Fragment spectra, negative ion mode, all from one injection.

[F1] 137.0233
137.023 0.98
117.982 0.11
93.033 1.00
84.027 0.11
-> Likely inorganic or metal-containing ion. This scan alone may not settle the call. The spectrum may be mixed. Observed at 599 s. Energy setting: 21.5.

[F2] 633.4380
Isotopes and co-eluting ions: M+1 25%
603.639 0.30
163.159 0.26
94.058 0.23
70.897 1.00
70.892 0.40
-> Tentative composition C37H61O8-. This scan alone may not settle the call. Much of the strong signal is not assigned to this ion. Observed at 598 s. Energy setting: 21.5.

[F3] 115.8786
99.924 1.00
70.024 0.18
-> Likely inorganic or metal-containing ion. This scan alone may not settle the call. The spectrum may be mixed. Observed at 601 s. Energy setting: 21.5.

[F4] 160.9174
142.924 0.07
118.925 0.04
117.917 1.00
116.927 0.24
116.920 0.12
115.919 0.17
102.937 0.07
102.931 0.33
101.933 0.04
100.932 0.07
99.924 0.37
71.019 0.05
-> Likely inorganic or metal-containing ion. The spectrum may be mixed. Observed at 598 s. Energy setting: 21.5.

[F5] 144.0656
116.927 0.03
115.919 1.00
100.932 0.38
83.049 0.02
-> Likely inorganic or metal-containing ion. Observed at 600 s. Energy setting: 21.5.

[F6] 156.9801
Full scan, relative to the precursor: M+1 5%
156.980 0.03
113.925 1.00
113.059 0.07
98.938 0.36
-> Likely inorganic or metal-containing ion. Observed at 600 s. Energy setting: 21.5.

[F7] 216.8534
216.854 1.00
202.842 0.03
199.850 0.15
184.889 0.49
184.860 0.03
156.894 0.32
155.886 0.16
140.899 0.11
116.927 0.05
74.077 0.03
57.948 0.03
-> Likely inorganic or metal-containing ion. The spectrum may be mixed. Observed at 601 s. Energy setting: 21.5.

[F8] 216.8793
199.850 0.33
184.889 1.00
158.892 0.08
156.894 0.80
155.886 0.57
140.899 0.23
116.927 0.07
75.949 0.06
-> Likely inorganic or metal-containing ion. The spectrum may be mixed. Observed at 599 s. Energy setting: 21.5.

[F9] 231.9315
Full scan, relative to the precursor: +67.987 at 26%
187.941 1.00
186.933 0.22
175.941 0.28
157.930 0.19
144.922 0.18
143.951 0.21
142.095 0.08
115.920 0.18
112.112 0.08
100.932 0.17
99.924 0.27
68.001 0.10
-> Likely inorganic or metal-containing ion. Observed at 600 s. Energy setting: 21.5.

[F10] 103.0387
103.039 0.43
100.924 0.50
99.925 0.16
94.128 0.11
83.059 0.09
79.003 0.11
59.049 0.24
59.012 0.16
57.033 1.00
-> Losses from the precursor: CH2O2 to 57.033. The spectrum may be mixed. Observed at 598 s. Energy setting: 21.5.

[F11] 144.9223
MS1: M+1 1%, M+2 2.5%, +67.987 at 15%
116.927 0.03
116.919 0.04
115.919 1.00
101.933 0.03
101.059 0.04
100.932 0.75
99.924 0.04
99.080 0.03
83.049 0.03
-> Likely inorganic or metal-containing ion. Observed at 601 s. Energy setting: 21.5.

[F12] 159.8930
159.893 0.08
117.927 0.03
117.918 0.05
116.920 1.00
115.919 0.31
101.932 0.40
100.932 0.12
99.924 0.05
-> Likely inorganic or metal-containing ion. The spectrum may be mixed. Observed at 599 s. Energy setting: 21.5.

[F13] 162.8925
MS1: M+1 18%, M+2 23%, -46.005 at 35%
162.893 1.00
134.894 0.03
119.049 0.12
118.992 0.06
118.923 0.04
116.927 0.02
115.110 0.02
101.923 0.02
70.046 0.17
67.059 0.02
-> Likely inorganic or metal-containing ion. This scan alone may not settle the call. Observed at 598 s. Energy setting: 21.5.

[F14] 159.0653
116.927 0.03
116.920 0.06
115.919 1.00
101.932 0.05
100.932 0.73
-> Likely inorganic or metal-containing ion. The spectrum may be mixed. Observed at 600 s. Energy setting: 21.5.

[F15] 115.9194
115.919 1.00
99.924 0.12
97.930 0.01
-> Likely inorganic or metal-containing ion. This scan alone may not settle the call. Observed at 601 s. Energy setting: 21.5.

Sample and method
Organism: Solanum lycopersicum
Instrument: Thermo Q Exactive Plus Orbitrap
Sample: extract: isopropanol/chloroform/methanol lipid extraction; strain: Moneymaker; method: C30 reversed phase, negative mode; material: roots; treatment: control (no waterlogging)
Dataset: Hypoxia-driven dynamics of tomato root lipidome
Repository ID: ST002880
